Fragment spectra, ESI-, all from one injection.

spec = Spectrum(spectrum=1, parentMz=748.5236, ce=30, mass=np.array([59.014, 89.024, 119.032, 131.034, 149.046, 179.058, 301.216, 303.234, 462.291, 462.318, 568.468, 568.504, 586.470, 712.528, 736.524, 746.175, 748.527]), int=np.array([0.007, 0.012, 0.016, 0.005, 0.008, 0.025, 0.031, 0.019, 0.008, 0.006, 0.065, 0.009, 0.007, 0.010, 0.028, 0.005, 1.000]), label=["C2H3O2-", "C3H5O3-", "", "C5H7O4-", "", "", "C20H29O2-", "C20H31O2-", "", "", "", "", "", "", "", "", "C43H75NO7P- (precursor)"])
Annotation: Best ion formula, uncertain: C43H75NO7P-. The call may need more than this one scan. Retention time: 82 s.

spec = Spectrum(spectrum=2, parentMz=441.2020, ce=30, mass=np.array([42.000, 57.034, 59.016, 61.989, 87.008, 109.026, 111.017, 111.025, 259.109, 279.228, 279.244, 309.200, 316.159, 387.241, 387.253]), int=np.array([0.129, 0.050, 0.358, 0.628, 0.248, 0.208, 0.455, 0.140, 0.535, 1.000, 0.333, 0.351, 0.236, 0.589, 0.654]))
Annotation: Small ions: 87.008 C3H3O3-, 57.034 C3H5O-. Retention time: 83 s.

spec = Spectrum(spectrum=3, parentMz=169.0853, ce=30, mass=np.array([41.999, 43.019, 59.017, 67.017, 69.033, 71.014, 73.030, 79.958, 94.979, 95.050, 96.961]), int=np.array([0.416, 0.504, 0.591, 0.105, 0.479, 0.432, 0.986, 0.344, 0.625, 1.000, 0.947]), label=["", "C2H3O- (C7H10O2 lost)", "", "", "C4H5O- (C5H8O2 lost)", "C3H3O2- (C6H10O lost)", "C3H5O2- (C6H8O lost)", "", "", "C6H7O- (C3H6O2 lost)", ""])
Annotation: Best ion formula, uncertain: C9H13O3-. Retention time: 84 s.

spec = Spectrum(spectrum=4, parentMz=545.2472, ce=30, mass=np.array([205.200, 249.184, 253.096, 347.248, 365.270]), int=np.array([0.073, 1.000, 0.645, 0.566, 0.097]), label=["", "C16H25O2-", "", "C23H36Cl- (C4H6O9 lost)", "C22H37O4- (C5H5ClO5 lost)"])
Annotation: Probably MGMG 18:5, C27H42O9, as [M+Cl]-. Another ion of the same compound would help confirm this. Retention time: 85 s.

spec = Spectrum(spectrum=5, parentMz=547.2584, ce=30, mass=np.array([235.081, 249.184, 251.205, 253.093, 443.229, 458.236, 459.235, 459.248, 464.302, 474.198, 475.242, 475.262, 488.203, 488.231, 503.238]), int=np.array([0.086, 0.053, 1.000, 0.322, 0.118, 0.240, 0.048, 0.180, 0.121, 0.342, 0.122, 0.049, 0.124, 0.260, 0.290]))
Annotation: Tentative formulas, best first: C30H38F3N2O2S- (100% of fragment height). Retention time: 85 s.

spec = Spectrum(spectrum=6, parentMz=569.2915, ce=30, mass=np.array([59.013, 89.027, 119.034, 135.114, 161.043, 175.147, 179.053, 229.195, 253.091, 255.174, 273.184, 333.148]), int=np.array([0.017, 0.014, 0.069, 0.024, 0.032, 0.040, 0.020, 0.206, 1.000, 0.024, 0.491, 0.046]), label=["", "", "C4H7O4-", "", "", "C13H19-", "", "C17H25-", "C9H17O8-", "", "C18H25O2-", ""])
Annotation: A weak lead: MGMG 18:5, C27H42O9, [M+CH3COO]-. Retention time: 85 s.

spec = Spectrum(spectrum=7, parentMz=810.5663, ce=30, mass=np.array([179.066, 570.473, 736.524, 748.134, 750.551]), int=np.array([0.010, 0.013, 0.013, 0.012, 1.000]), label=["", "", "", "", "C43H76NO9- (C2H4O2 lost)"])
Annotation: C45H80NO11-; most likely C43H77NO9 as [M+CH3COO]-. No structure assigned. A better scan would help confirm this. Retention time: 85 s.

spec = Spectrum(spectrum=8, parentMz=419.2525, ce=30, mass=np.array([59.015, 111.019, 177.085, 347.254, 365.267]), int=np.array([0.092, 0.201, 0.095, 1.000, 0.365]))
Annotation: Best ion formula, uncertain: C22H40ClO5-. Another ion of the same compound would help confirm this. Retention time: 86 s.

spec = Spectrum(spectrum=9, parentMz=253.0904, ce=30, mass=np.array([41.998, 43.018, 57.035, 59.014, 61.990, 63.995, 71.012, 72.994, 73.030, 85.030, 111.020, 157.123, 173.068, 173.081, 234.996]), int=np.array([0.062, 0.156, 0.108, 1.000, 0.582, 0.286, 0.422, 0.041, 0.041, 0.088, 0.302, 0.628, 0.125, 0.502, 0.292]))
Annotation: Small ions: 85.030 C4H5O2-, 71.012 C3H3O2-, 59.014 C2H3O2-, 57.035 C3H5O-, 43.018 C2H3O-. Retention time: 88 s.

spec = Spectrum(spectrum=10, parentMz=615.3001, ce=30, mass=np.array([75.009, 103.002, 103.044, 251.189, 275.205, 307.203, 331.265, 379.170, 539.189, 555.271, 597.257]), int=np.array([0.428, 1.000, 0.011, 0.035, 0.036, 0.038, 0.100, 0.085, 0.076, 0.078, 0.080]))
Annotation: Small ions: 103.002 C3H3O4-, 75.009 C2H3O3-. Retention time: 89 s.

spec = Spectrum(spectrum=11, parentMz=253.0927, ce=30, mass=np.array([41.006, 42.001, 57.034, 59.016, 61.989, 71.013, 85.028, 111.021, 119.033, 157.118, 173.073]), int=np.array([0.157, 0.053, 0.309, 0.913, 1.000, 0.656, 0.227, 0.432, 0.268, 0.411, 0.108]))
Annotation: Small ions: 71.013 C3H3O2-, 57.034 C3H5O-. Retention time: 89 s.

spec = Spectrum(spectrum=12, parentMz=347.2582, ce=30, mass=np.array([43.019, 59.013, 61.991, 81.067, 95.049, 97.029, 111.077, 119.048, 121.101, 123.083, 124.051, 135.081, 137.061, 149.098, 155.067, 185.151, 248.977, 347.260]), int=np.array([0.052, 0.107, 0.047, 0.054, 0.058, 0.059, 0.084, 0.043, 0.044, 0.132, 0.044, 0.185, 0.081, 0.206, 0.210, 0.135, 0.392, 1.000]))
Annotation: Best ion formula, uncertain: C22H35O3-. Another ion of the same compound would help confirm this. The spectrum may be mixed. Retention time: 90 s.

spec = Spectrum(spectrum=13, parentMz=569.2937, ce=30, mass=np.array([101.024, 161.040, 175.154, 229.196, 251.199, 253.092, 273.184, 333.159, 513.226]), int=np.array([0.013, 0.016, 0.019, 0.121, 0.015, 1.000, 0.477, 0.018, 0.077]), label=["", "", "", "C17H25-", "", "C9H17O8-", "C18H25O2-", "", ""])
Annotation: A weak lead: MGMG 18:5, C27H42O9, [M+CH3COO]-. Retention time: 90 s.

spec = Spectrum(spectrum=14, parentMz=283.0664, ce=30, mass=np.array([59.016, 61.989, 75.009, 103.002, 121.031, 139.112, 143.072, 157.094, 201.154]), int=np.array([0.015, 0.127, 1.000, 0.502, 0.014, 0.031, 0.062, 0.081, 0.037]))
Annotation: Tentative formulas, best first: C9H15O10- (70% of fragment height); C10H11N4O6- (76% of fragment height). Under C9H15O10-: peaks explained: 143.072 C7H11O3-, 103.002 C3H3O4-, 75.009 C2H3O3-. The spectrum may be mixed. Retention time: 90 s.

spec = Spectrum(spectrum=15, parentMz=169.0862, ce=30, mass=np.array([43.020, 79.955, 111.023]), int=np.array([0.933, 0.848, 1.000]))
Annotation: Best ion formula, uncertain: C9H13O3-. Retention time: 92 s.

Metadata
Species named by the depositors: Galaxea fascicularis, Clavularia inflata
Instrument: ABI Sciex 6600 TripleTOF
Sample metadata: material: whole coral holobiont; treatment: heat stress (33 °C); time: 72 h; method: HILIC, negative mode; chromatography: HILIC; ACQUITY UPLC BEH Amide (100 x 2.1mm,1.7um)
Project: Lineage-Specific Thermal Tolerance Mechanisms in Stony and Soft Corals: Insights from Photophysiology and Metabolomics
